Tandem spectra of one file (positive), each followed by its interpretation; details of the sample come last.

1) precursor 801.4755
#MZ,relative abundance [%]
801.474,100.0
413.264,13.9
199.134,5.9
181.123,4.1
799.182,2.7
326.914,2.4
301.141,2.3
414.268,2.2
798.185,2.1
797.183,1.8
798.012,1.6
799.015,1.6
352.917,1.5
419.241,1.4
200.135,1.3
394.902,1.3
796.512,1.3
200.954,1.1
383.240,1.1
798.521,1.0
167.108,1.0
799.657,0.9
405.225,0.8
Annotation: Likely formula C43H70O12 ([M+Na]+, ion C43H70NaO12+). This scan alone may not settle the call. Confidence 0.72. Eluted at 783 s.
Peak assignments: 801.474: C43H70NaO12+ precursor | 413.264: C24H38NaO4+ | 200.954: C2HO11+ | 199.134: C11H19O3+ | 167.108: C10H15O2+
Chance of each structure for C43H70O12 [M+Na]+: Trinactin, CCC1CC2CCC(O2)C(C)C(=O)OC(CC)CC2CCC(O2)C(C)C(=O)OC(CC)CC2CCC(O2)C(C)C(=O)OC(C)CC2CCC(O2)C(C)C(=O)O1, p=15% | CCC1CC2CCC(O2)C(C)C(=O)OC(C)CC2CCC(O2)C(C)C(=O)OC(C(C)C)CC2CCC(O2)C(C)C(=O)OC(C)CC2CCC(O2)C(C)C(=O)O1, p=11% | none of these, p=74%

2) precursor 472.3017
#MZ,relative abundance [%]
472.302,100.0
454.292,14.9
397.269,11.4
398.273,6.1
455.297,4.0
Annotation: Tentatively glycodeoxycholic acid, CC(CCC(=O)NCC(=O)O)C1CCC2C3CCC4CC(O)CCC4(C)C3CC(O)C12C (C26H43NO5, [M+Na]+). Class: Steroids and steroid derivatives. Confidence 0.68. Eluted at 650 s.
Peak assignments: 472.302: C26H43NNaO5+ precursor | 454.292: C26H41NNaO4+ (loss of H2O) | 398.273: C25H36NO3+ (loss of CH7NaO2) | 397.269: C24H38NaO3+ (loss of C2H5NO2)
Chance of each structure for C26H43NO5 [M+Na]+: glycodeoxycholic acid, CC(CCC(=O)NCC(=O)O)C1CCC2C3CCC4CC(O)CCC4(C)C3CC(O)C12C, p=68% | Glycoursodeoxycholic acid, CC(CCC(=O)NCC(=O)O)C1CCC2C3C(O)CC4CC(O)CCC4(C)C3CCC12C, p=4% | Glycohyodeoxycholic acid, CC(CCC(=O)NCC(=O)O)C1CCC2C3CC(O)C4CC(O)CCC4(C)C3CCC12C, p=4% | none of these, p=24%

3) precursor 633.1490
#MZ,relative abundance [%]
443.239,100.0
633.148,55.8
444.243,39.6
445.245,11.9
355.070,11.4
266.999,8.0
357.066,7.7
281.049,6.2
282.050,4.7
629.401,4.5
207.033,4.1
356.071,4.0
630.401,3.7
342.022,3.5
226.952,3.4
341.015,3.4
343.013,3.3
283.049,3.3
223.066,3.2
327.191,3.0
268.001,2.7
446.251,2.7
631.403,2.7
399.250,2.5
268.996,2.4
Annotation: Reads as siloxane background ion. This scan alone may not settle the call. Confidence 0.93. Eluted at 763 s.

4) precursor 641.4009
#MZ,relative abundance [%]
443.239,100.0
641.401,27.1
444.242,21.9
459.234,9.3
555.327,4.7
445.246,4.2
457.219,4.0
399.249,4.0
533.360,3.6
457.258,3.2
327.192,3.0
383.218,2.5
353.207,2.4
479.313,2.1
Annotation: Tentative formulas, best first: C33H57N2O10+ (score 0.11, explains 100%). Eluted at 699 s.

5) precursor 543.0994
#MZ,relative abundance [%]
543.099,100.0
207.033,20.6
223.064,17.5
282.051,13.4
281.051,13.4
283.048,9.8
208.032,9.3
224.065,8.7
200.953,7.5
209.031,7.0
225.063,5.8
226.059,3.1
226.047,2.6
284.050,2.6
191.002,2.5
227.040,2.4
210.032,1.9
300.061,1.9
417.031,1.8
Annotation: Reads as siloxane background ion. Confidence 0.95. Eluted at 767 s.

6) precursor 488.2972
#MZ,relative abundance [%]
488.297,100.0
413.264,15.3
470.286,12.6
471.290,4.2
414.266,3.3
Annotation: [M+Na]+ of C26H43NO6; probably glycocholic acid, CC(CCC(=O)NCC(=O)O)C1CCC2C3C(O)CC4CC(O)CCC4(C)C3CC(O)C12C or a near isomer. Class: Steroids and steroid derivatives. Confidence 0.81. Eluted at 600 s.
Peak assignments: 488.297: C26H43NNaO6+ precursor | 470.286: C26H41NNaO5+ (loss of H2O) | 413.264: C24H38NaO4+ (loss of C2H5NO2)
Chance of each structure for C26H43NO6 [M+Na]+: glycocholic acid, CC(CCC(=O)NCC(=O)O)C1CCC2C3C(O)CC4CC(O)CCC4(C)C3CC(O)C12C, p=39% | CC(CCC(=O)NCC(=O)O)C1CCC2C3CC(O)C4CC(O)CCC4(C)C3CC(O)C12C, p=11% | CC(CCC(=O)NCC(=O)O)C1CCC2C3(O)CCC4CC(O)CCC4(C)C3CC(O)C12C, p=5% | none of these, p=45%

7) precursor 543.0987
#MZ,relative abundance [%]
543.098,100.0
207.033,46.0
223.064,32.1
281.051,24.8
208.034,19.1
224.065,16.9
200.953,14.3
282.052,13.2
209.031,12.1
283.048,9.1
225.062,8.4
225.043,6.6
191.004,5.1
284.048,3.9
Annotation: Reads as siloxane background ion. Confidence 0.95. Eluted at 764 s.

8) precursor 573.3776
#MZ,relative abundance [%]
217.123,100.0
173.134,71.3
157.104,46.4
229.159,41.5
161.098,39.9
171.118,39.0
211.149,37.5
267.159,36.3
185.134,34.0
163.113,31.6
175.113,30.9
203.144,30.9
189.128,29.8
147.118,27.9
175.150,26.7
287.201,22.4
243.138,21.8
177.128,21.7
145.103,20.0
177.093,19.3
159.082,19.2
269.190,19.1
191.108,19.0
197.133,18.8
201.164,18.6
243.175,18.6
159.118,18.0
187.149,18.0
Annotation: Ion formula probably C34H53O7+. Confidence 0.54. Eluted at 683 s.
Peak assignments: 287.201: C19H27O2+ | 269.190: C19H25O+ | 267.159: C15H23O4+ | 243.175: C17H23O+ | 243.138: C16H19O2+ | 229.159: C16H21O+ | 217.123: C14H17O2+ | 211.149: C16H19+ | 203.144: C14H19O+ | 201.164: C15H21+ | 197.133: C15H17+ | 191.108: C12H15O2+ | 189.128: C13H17O+ | 187.149: C14H19+ | 185.134: C14H17+ | 177.128: C12H17O+ | 177.093: C11H13O2+ | 175.150: C13H19+ | 175.113: C12H15O+ | 173.134: C13H17+ | 171.118: C13H15+ | 163.113: C11H15O+ | 161.098: C11H13O+ | 159.118: C12H15+ | 159.082: C11H11O+ | 147.118: C11H15+ | 145.103: C11H13+

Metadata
Organism or sample type: Streptomyces
Instrument: Bruker maXis ESI Quadrupole TOF
Study design: Extracts of many Streptomyces strains, mostly insect-associated, were profiled by untargeted LC-MS metabolomics to compare chemical diversity. Each run is a different strain grown on agar, so the design is a strain survey without defined replicate groups.
Material: agar culture extract
Extract: methanol, solid phase extraction
Medium: YPM agar
Tags: Streptomyces, Insect-associated
